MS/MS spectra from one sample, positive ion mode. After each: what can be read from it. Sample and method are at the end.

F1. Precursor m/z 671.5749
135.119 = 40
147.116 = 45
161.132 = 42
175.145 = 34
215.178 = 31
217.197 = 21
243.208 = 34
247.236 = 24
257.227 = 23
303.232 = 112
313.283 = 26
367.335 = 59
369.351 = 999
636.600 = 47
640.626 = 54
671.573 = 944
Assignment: Likely the lipid CE 20:5 (C47H74O2, [M+H]+). Confidence 0.74. RT 9.3 min.
Fragment ions: 161.132 = C12H17+; 303.232 = C20H31O2+; 367.335 = C27H43+; 369.351 = C27H45+; 671.573 = precursor

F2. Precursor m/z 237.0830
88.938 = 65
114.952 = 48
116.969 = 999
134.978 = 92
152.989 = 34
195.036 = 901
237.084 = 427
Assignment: Reads as calcium adduct ion (CaC8H21O3S+). Confidence 0.93. RT 9.2 min.

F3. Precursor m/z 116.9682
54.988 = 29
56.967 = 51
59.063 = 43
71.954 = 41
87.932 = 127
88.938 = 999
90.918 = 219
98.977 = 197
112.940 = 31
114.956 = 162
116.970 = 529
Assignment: Reads as inorganic or metal-containing ion. Confidence 0.80. RT 9.2 min.

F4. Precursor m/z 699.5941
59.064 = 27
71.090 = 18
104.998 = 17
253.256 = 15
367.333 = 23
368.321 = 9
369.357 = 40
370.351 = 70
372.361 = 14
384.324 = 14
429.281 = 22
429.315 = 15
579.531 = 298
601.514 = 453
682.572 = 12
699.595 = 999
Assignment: Reads as inorganic or metal-containing ion. Confidence 0.80. RT 9.1 min.

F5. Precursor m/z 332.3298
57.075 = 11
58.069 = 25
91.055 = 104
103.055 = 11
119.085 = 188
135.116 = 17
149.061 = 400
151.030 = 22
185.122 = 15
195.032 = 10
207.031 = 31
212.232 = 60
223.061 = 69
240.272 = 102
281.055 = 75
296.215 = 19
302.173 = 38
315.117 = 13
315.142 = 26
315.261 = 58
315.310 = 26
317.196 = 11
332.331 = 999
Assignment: Best ion formula, uncertain: C23H42N+. This spectrum alone may not be enough to confirm it. RT 9.3 min.

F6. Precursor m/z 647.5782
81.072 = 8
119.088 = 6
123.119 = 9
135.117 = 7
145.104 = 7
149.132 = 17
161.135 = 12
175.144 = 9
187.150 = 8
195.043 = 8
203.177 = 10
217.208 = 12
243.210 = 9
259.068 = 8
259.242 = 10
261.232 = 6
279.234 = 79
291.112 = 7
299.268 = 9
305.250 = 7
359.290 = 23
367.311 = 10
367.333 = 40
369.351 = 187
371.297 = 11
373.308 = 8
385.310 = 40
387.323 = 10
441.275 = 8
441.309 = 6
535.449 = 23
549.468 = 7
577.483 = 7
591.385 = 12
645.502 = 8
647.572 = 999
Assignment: Formula candidates: C45H75O2+ (score 0.14, explains 52%). RT 9.3 min.

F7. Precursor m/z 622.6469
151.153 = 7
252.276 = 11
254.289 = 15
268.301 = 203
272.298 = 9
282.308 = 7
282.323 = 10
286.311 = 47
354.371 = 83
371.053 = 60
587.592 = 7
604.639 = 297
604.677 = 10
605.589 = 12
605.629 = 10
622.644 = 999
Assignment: Precursor loses H2O to 604.639. Formula candidates: C41H84NO2+ (score 0.96, explains 57%). The first would be C41H83NO2 as [M+H]+. If C41H84NO2+: fragment formulas: 604.639 C41H82NO+, 354.371 C23H48NO+, 286.311 C18H40NO+, 268.301 C18H38N+. RT 9.2 min.

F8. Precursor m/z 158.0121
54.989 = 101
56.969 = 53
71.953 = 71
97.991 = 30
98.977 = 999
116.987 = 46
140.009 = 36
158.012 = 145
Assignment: Reads as inorganic or metal-containing ion. Confidence 0.80. RT 9.2 min.

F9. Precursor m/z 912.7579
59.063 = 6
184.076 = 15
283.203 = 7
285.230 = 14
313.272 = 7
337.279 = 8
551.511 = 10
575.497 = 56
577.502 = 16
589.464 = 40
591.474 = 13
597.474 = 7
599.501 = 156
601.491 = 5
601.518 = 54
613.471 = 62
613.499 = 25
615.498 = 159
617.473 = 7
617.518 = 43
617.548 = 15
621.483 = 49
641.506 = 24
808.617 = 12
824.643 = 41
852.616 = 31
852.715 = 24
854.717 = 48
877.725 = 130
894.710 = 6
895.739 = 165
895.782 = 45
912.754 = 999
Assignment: Precursor loses NH3 to 895.739, H2O + NH3 to 877.725. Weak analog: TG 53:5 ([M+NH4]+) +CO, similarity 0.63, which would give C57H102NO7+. RT 9.2 min.

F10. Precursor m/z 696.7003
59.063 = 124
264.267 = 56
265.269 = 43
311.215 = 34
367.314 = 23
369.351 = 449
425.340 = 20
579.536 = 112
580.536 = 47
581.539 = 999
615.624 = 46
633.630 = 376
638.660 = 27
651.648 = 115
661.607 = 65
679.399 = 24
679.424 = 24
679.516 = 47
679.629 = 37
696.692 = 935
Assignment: Reads as inorganic or metal-containing ion. Confidence 0.80. RT 9.0 min.

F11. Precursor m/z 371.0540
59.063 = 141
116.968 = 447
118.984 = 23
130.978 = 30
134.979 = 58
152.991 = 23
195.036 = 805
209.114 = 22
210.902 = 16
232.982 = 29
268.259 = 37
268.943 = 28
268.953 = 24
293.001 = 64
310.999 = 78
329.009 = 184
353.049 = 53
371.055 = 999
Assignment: Reads as metal adduct ion. Confidence 0.78. RT 9.2 min.

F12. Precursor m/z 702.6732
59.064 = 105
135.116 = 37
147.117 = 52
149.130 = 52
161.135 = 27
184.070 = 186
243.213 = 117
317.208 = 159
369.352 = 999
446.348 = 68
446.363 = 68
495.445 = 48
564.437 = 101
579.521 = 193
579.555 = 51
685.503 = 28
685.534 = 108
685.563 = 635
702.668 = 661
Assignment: Best ion formula, uncertain: C46H88NO3+. RT 9.2 min.

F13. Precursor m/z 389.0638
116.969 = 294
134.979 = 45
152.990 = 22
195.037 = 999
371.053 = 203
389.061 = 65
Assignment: Possibly a dimer of the ion at 195.037. RT 9.0 min.

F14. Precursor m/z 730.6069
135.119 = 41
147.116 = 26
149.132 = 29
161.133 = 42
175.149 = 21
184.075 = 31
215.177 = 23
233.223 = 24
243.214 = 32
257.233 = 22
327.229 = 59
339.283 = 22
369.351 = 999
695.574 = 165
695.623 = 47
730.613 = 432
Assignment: Likely the lipid CE 22:6;O (C49H76O3, [M+NH4]+). Confidence 0.84. RT 9.2 min.
Fragment ions: 161.133 = C12H17+; 369.351 = C27H45+; 695.574 = C49H75O2+ (loss of H2O + NH3); 730.613 = precursor

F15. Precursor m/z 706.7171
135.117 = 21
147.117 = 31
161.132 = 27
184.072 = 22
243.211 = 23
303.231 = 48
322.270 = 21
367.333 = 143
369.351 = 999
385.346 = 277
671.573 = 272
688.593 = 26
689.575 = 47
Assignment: Formula candidates: C50H92N+ (score 0.23, explains 39%). RT 9.2 min.

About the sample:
Sample origin: Homo sapiens
Study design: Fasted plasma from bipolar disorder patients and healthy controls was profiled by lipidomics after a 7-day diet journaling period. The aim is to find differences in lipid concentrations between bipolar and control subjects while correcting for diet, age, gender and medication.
Method: positive mode QTOF
Material: fasted plasma
Clinical group: bipolar disorder (type I)
Title: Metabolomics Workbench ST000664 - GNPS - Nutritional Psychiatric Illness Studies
